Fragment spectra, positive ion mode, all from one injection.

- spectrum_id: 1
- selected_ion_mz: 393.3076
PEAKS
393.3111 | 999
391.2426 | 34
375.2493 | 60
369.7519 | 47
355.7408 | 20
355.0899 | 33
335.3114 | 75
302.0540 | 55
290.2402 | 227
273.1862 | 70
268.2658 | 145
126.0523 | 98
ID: Tentative composition C21H42N2NaO3+. A better scan would help confirm this. Retention time: 5.3 min.

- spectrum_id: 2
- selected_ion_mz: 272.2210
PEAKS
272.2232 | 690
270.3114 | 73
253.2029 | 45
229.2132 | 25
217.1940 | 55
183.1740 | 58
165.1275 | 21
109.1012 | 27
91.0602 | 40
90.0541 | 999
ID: Fragments: 183.1740 C12H23O+, 90.0541 C3H8NO2+. [M+H]+ of C15H29NO3; a weak lead is N-Dodecanoyl-N-methylglycine, CCCCCCCCCCCC(=O)N(C)CC(=O)O or something close to it. Class: Carboxylic acids and derivatives. Retention time: 5.8 min.
Candidates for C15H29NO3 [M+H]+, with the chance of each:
  N-Dodecanoyl-N-methylglycine, CCCCCCCCCCCC(=O)N(C)CC(=O)O 65%
  2-(dodecanoylamino)propanoic acid, CCCCCCCCCCCC(=O)NC(C)C(=O)O 6%
  something else 29%

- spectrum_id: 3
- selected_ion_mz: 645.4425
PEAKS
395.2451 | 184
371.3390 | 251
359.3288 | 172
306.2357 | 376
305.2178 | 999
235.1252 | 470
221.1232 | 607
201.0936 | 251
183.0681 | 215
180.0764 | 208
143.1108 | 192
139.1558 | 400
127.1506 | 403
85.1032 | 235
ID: Ion formula C32H69O8S2+; adduct and structure open. A better scan would help confirm this. Some main peaks are unassigned, so the spectrum may be mixed. Retention time: 5.2 min.

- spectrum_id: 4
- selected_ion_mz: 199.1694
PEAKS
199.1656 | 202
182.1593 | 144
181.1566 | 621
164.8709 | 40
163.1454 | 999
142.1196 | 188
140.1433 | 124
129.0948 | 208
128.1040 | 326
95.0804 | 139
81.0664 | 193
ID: Ion formula C12H23O2+; adduct and structure open. A better scan would help confirm this. Retention time: 5.8 min.

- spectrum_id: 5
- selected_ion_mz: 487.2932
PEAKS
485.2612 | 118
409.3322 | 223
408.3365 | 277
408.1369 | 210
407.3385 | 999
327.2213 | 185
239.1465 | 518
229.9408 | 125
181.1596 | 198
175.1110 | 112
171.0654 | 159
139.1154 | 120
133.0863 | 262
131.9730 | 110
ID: [M+H]+ of C22H46O9S; probably C12-alkyl-5-ethoxy-sulfate, CCCCCCCCCCCCOCCOCCOCCOCCOCCOS(=O)(=O)O or a near isomer. Class: Organic sulfuric acids and derivatives. A better scan would help confirm this. Retention time: 5.8 min.
Candidates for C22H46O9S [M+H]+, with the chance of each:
  C12-alkyl-5-ethoxy-sulfate, CCCCCCCCCCCCOCCOCCOCCOCCOCCOS(=O)(=O)O 71%
  something else 29%

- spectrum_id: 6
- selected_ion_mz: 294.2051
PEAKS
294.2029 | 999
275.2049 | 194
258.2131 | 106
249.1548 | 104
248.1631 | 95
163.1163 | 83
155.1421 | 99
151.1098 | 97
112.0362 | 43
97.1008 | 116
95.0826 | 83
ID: Losses from the precursor: C2H6O to 248.1631. Small ions: 97.1008 C7H13+. Retention time: 5.8 min.

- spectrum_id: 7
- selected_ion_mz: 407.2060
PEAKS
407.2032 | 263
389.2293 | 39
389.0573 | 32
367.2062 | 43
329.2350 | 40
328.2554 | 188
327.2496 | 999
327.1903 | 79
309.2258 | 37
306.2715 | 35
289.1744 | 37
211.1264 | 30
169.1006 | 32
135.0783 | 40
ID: C17H36NaO7S+; most likely C17H36O7S as [M+Na]+. No structure assigned. Class: Organic sulfuric acids and derivatives. A better scan would help confirm this. Retention time: 5.2 min.
Candidates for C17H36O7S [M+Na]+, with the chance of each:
  2-[2-(2-undecoxyethoxy)ethoxy]ethyl hydrogen sulfate, CCCCCCCCCCCOCCOCCOCCOS(=O)(=O)O 38%
  something else 62%

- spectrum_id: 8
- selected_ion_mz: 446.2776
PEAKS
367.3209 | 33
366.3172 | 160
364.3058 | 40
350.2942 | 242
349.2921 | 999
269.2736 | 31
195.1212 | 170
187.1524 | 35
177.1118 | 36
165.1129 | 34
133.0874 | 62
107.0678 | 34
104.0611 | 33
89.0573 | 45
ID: Peaks explained: 364.3058 C19H42NO5+, 349.2921 C19H41O5+. [M+NH4]+ of C19H40O8S; a weak lead is CCCCCCCCCCCOCCOCCOCCOCCOS(=O)(=O)O or something close to it. Class: Organic sulfuric acids and derivatives. Retention time: 5.5 min.
Candidates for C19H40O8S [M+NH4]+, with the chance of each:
  CCCCCCCCCCCOCCOCCOCCOCCOS(=O)(=O)O 59%
  something else 41%

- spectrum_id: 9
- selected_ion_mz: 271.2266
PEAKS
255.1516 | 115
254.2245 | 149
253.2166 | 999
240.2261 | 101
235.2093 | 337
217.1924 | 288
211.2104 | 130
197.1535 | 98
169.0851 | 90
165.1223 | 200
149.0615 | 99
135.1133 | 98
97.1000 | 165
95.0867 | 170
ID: C16H31O3+; most likely C16H30O3 as [M+H]+. No structure assigned. Retention time: 5.9 min.

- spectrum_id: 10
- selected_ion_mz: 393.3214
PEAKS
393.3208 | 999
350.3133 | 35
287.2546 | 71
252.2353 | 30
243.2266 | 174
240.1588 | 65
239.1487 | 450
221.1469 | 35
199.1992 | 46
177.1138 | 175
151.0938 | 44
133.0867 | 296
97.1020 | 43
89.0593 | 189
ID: C21H45O6+; most likely C21H44O6 as [M+H]+. No structure assigned. A better scan would help confirm this. Retention time: 5.5 min.
Candidates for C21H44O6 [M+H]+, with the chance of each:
  2-[2-[2-[2-(2-undecoxyethoxy)ethoxy]ethoxy]ethoxy]ethanol, CCCCCCCCCCCOCCOCCOCCOCCOCCO 32%
  something else 68%

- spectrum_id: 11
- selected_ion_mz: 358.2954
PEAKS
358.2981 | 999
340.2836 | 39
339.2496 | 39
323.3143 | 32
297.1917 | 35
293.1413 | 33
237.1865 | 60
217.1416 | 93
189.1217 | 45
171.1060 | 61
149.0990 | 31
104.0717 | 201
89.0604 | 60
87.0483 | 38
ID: Losses from the precursor: H2O to 340.2836. Small ions: 104.0717 C4H10NO2+, 89.0604 C4H9O2+. Possible markers: 89.0604 (polyethylene glycol unit). Retention time: 5.7 min.

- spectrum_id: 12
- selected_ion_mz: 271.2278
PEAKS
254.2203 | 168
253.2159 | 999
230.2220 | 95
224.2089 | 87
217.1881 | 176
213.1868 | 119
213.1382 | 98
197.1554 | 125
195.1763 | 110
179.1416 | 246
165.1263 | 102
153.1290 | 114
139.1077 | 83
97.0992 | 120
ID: Ion formula C16H31O3+; adduct and structure open. A better scan would help confirm this. Retention time: 5.9 min.

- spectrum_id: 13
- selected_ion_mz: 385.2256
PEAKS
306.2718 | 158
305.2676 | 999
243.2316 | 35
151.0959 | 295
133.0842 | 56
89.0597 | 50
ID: Main product ions: 305.2676 C17H37O4+, 151.0959 C6H15O4+, 89.0597 C4H9O2+. [M+H]+ of C17H36O7S; a weak lead is 2-[2-(2-undecoxyethoxy)ethoxy]ethyl hydrogen sulfate, CCCCCCCCCCCOCCOCCOCCOS(=O)(=O)O or something close to it. Class: Organic sulfuric acids and derivatives. Retention time: 5.3 min.
Candidates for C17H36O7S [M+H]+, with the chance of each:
  2-[2-(2-undecoxyethoxy)ethoxy]ethyl hydrogen sulfate, CCCCCCCCCCCOCCOCCOCCOS(=O)(=O)O 62%
  something else 38%

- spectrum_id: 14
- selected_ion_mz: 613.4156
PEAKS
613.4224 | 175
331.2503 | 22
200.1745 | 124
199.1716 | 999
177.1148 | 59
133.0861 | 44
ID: Tentative composition C30H61O12+. This ion alone may not settle the call. Some main peaks are unassigned, so the spectrum may be mixed. Retention time: 5.7 min.

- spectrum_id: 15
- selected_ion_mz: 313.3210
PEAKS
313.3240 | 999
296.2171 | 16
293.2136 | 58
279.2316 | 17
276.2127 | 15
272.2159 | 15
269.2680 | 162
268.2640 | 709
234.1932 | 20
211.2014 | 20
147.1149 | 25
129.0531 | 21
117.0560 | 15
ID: Candidate ion formulas, none certain: C19H41N2O+ (score 0.13, explains 31%). Losses from the precursor: C2H7N to 268.2640. Retention time: 5.6 min.

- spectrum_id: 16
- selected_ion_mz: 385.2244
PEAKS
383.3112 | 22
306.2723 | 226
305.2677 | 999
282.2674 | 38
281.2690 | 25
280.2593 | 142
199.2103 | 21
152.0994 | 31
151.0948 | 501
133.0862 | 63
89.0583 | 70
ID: [M+H]+ of C17H36O7S; a weak lead is 2-[2-(2-undecoxyethoxy)ethoxy]ethyl hydrogen sulfate, CCCCCCCCCCCOCCOCCOCCOS(=O)(=O)O or something close to it. A better scan would help confirm this. Retention time: 5.3 min.
Candidates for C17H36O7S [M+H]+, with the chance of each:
  2-[2-(2-undecoxyethoxy)ethoxy]ethyl hydrogen sulfate, CCCCCCCCCCCOCCOCCOCCOS(=O)(=O)O 58%
  something else 42%

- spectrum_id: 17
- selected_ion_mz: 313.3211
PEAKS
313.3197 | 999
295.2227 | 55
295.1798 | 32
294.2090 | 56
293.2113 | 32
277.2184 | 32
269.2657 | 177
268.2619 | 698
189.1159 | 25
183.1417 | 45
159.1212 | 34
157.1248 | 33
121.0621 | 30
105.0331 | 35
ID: C19H41N2O+; most likely C19H40N2O as [M+H]+. No structure assigned. A better scan would help confirm this. Retention time: 5.6 min.
Candidates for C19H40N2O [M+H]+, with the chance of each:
  N-[3-(dimethylamino)propyl]tetradecanamide, CCCCCCCCCCCCCC(=O)NCCCN(C)C 11%
  something else 89%

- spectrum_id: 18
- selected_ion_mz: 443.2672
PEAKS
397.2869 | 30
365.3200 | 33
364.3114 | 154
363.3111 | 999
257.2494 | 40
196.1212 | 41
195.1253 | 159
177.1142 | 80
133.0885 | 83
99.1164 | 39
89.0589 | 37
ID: [M+H]+ of C20H42O8S; a weak lead is CCCCCCCCCCCCOCCOCCOCCOCCOS(=O)(=O)O or something close to it. A better scan would help confirm this. Retention time: 5.7 min.
Candidates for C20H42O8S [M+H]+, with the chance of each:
  CCCCCCCCCCCCOCCOCCOCCOCCOS(=O)(=O)O 52%
  something else 48%

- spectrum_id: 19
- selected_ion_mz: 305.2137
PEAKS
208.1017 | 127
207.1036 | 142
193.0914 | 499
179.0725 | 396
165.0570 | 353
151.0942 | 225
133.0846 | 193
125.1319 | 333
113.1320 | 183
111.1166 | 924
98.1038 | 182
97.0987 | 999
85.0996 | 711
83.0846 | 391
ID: Main product ions: 179.0725 C7H15O3S+, 165.0570 C6H13O3S+, 111.1166 C8H15+, 83.0846 C6H11+. Tentative composition C16H33O3S+. Retention time: 5.2 min.
Candidates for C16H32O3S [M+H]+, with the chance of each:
  hexadec-7-ene-1-sulfonic acid, CCCCCCCCC=CCCCCCCS(=O)(=O)O 46%
  something else 54%

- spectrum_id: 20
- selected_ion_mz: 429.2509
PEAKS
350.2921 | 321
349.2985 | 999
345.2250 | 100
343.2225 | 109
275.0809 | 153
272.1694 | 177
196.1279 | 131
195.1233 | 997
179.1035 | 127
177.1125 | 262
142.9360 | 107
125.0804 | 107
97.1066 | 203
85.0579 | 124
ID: Ion formula C19H41O8S+; adduct and structure open. A better scan would help confirm this. Retention time: 5.3 min.

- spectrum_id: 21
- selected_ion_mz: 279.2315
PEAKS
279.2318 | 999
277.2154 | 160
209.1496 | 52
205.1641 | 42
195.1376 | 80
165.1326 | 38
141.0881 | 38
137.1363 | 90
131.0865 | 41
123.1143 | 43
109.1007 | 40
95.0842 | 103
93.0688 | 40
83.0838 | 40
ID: Assigned ions: 195.1376 C12H19O2+, 131.0865 C10H11+, 109.1007 C8H13+, 95.0842 C7H11+. Ion formula C18H31O2+; adduct and structure open. Retention time: 5.9 min.

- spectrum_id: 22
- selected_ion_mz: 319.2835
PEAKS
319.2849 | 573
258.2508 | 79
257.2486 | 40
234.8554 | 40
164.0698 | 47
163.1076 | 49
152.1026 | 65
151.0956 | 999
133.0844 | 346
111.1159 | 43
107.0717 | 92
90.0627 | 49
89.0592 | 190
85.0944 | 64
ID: C18H39O4+; most likely C18H38O4 as [M+H]+. No structure assigned. Retention time: 5.6 min.
Candidates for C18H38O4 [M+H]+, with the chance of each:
  Triethylene Glycol Monododecyl Ether, CCCCCCCCCCCCOCCOCCOCCO 30%
  something else 70%

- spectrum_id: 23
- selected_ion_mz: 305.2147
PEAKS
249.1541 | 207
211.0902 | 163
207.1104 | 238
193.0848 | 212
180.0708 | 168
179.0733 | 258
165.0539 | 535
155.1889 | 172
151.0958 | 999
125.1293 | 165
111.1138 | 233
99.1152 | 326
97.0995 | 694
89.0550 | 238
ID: Tentative composition C16H33O3S+. A better scan would help confirm this. Some main peaks are unassigned, so the spectrum may be mixed. Retention time: 5.3 min.

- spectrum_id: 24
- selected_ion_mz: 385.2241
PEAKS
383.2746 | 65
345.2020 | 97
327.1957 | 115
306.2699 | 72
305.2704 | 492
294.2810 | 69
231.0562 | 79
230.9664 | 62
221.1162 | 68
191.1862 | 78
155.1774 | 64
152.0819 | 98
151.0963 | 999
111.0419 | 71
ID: [M+H]+ of C17H36O7S; a weak lead is 2-[2-(2-undecoxyethoxy)ethoxy]ethyl hydrogen sulfate, CCCCCCCCCCCOCCOCCOCCOS(=O)(=O)O or something close to it. Class: Organic sulfuric acids and derivatives. A better scan would help confirm this. Retention time: 5.2 min.
Candidates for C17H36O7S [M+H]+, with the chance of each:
  2-[2-(2-undecoxyethoxy)ethoxy]ethyl hydrogen sulfate, CCCCCCCCCCCOCCOCCOCCOS(=O)(=O)O 58%
  something else 42%

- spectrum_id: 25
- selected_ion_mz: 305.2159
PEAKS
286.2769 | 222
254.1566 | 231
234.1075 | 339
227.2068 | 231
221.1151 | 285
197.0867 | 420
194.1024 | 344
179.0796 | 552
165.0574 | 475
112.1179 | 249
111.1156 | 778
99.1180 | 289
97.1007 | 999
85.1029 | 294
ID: Tentative composition C16H33O3S+. A better scan would help confirm this. Retention time: 5.2 min.

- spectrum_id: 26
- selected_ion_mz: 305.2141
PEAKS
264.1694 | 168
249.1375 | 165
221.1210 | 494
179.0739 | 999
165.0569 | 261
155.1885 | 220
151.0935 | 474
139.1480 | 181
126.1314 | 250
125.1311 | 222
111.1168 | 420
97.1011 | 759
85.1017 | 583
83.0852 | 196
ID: Tentative composition C16H33O3S+. A better scan would help confirm this. Retention time: 5.2 min.
Candidates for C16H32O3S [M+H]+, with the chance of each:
  hexadec-7-ene-1-sulfonic acid, CCCCCCCCC=CCCCCCCS(=O)(=O)O 33%
  something else 67%

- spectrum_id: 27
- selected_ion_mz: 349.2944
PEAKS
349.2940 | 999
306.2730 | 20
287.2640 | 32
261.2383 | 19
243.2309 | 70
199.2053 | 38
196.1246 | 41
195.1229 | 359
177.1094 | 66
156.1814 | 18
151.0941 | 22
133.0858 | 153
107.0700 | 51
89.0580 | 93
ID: C19H41O5+; most likely C19H40O5 as [M+H]+. No structure assigned. A better scan would help confirm this. Retention time: 5.5 min.
Candidates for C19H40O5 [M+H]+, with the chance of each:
  2-[2-[2-(2-undecoxyethoxy)ethoxy]ethoxy]ethanol, CCCCCCCCCCCOCCOCCOCCOCCO 31%
  2-[2-[2-[2-(2-methyldecoxy)ethoxy]ethoxy]ethoxy]ethanol, CCCCCCCCC(C)COCCOCCOCCOCCO 3%
  something else 66%

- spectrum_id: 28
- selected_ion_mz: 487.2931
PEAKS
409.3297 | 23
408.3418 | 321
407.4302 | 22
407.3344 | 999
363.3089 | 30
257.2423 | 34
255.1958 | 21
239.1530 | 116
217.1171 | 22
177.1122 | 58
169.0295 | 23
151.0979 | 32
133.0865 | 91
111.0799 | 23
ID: [M+H]+ of C22H46O9S; probably C12-alkyl-5-ethoxy-sulfate, CCCCCCCCCCCCOCCOCCOCCOCCOCCOS(=O)(=O)O or a near isomer. Class: Organic sulfuric acids and derivatives. A better scan would help confirm this. Retention time: 5.8 min.
Candidates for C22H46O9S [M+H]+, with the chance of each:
  C12-alkyl-5-ethoxy-sulfate, CCCCCCCCCCCCOCCOCCOCCOCCOCCOS(=O)(=O)O 71%
  something else 29%

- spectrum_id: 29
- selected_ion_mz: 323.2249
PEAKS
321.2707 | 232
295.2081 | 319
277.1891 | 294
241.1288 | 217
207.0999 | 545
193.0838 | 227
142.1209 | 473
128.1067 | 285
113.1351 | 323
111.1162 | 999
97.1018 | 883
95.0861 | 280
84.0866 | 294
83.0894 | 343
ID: Small ions: 111.1162 C8H15+, 97.1018 C7H13+, 95.0861 C7H11+. Retention time: 5.2 min.

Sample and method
Organism: Homo sapiens
Mass spectrometer: maXis
Preparation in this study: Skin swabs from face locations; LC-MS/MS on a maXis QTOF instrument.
Treatment: Colgate facial cleanser
Time: day 14, 24 hours after use
Material: facial skin swab
Project: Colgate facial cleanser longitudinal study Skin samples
